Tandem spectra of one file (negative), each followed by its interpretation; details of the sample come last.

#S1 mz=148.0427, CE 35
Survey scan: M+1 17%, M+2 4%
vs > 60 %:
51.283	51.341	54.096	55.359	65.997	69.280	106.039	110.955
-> Best ion formula, uncertain: C5H8NO4-. What was isolated is the M+2 isotope of that ion. Observed at 23.2 min.

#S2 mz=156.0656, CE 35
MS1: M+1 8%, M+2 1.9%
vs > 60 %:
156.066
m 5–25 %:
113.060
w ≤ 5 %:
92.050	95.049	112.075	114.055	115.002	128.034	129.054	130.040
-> Precursor loses HCN to 129.054, C2H4 to 128.034, C2H2O to 114.055, HNCO to 113.060. By mass alone: 92.050 C6H6N-. Observed at 23.5 min.

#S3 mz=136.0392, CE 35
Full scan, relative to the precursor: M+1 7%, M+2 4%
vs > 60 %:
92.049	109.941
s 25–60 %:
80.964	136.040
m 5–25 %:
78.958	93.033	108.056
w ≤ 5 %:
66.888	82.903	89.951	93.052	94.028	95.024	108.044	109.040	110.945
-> Precursor loses HNCO to 93.033, CO2 to 92.049. Observed at 23.6 min.

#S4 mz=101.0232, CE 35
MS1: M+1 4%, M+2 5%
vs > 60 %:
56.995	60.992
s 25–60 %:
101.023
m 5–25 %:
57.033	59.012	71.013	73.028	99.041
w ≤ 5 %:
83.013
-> Precursor loses CO to 73.028, CH2O to 71.013, CO2 to 57.033. Observed at 23.6 min.

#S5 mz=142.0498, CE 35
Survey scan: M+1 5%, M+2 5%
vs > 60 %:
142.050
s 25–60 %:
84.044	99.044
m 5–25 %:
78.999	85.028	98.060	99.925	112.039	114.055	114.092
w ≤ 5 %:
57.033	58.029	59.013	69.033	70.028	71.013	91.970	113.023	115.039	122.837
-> Precursor loses CO to 114.055, CH2O to 112.039, HNCO to 99.044, CO2 to 98.060. Observed at 23.7 min.

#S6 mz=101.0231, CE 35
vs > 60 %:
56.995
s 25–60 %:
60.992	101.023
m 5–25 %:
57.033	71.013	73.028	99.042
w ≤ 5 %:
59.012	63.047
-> No annotation. The spectrum may be mixed. Observed at 24.0 min.

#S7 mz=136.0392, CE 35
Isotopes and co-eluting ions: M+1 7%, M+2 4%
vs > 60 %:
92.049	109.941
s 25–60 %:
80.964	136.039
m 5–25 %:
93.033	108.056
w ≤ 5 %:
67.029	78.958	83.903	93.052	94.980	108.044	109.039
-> Precursor loses HNCO to 93.033, CO2 to 92.049. Observed at 24.0 min.

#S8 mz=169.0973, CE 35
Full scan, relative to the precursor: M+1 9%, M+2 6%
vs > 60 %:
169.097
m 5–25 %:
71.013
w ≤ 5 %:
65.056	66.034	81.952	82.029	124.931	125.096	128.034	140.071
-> Best ion formula, uncertain: C8H13N2O2-. This spectrum alone may not be enough to confirm it. Observed at 24.1 min.

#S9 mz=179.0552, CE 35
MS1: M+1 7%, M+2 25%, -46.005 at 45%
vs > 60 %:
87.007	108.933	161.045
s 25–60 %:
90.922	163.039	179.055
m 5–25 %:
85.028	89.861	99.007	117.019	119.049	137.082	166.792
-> Precursor loses H2O to 161.045. Best ion formula, uncertain: C6H11O6-. This spectrum alone may not be enough to confirm it. Some main peaks are unassigned, so the spectrum may be mixed. Observed at 24.2 min.

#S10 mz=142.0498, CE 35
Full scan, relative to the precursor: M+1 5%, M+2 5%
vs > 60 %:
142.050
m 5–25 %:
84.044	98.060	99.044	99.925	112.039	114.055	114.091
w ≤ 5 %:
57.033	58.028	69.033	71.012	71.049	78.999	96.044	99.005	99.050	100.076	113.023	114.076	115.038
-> Precursor loses CO to 114.055, CH2O to 112.039, HNCO to 99.044, CO2 to 98.060. Observed at 24.2 min.

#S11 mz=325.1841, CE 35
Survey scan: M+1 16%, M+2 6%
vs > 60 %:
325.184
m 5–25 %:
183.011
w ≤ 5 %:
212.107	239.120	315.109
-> Best ion formula, uncertain: C18H29O3S-. Observed at 24.3 min.

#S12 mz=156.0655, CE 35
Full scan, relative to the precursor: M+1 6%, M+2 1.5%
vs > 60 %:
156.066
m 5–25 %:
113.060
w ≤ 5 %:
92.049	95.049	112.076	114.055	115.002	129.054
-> Precursor loses HCN to 129.054, C2H2O to 114.055, HNCO to 113.060, CH2O2 + H2O to 92.049. Observed at 24.4 min.

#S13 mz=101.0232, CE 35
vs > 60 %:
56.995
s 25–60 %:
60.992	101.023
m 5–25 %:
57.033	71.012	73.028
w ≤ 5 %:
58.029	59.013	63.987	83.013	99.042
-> No confident match or formula. The spectrum may be mixed. Observed at 24.8 min.

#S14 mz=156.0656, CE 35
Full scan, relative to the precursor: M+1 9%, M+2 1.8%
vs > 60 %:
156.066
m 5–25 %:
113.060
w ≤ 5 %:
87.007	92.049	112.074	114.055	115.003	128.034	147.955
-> Precursor loses C2H4 to 128.034, C2H2O to 114.055, HNCO to 113.060, CH2O2 + H2O to 92.049. Observed at 24.8 min.

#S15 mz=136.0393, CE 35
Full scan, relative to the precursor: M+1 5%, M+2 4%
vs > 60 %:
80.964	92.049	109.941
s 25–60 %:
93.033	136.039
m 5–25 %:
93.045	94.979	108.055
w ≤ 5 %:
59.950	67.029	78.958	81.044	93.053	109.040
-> Precursor loses HNCO to 93.033, CO2 to 92.049. Observed at 24.9 min.

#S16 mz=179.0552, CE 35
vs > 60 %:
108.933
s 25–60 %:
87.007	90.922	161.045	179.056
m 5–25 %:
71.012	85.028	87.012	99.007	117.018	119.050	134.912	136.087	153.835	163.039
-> Precursor loses H2O to 161.045. Best ion formula, uncertain: C6H11O6-. This spectrum alone may not be enough to confirm it. Some main peaks are unassigned, so the spectrum may be mixed. The spectrum may be mixed. Observed at 25.0 min.

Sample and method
Organism or sample type: Saccharomyces cerevisiae
Acquired on: Thermo Q Exactive Orbitrap
This injection: extract: 80% methanol; material: yeast cells; medium: yeast Synthetic Complete Medium; genotype: histone H3 H113N mutant
Data set: A pathogenic role for histone H3 copper reductase activity in a yeast model of Friedreich’s Ataxia
Repository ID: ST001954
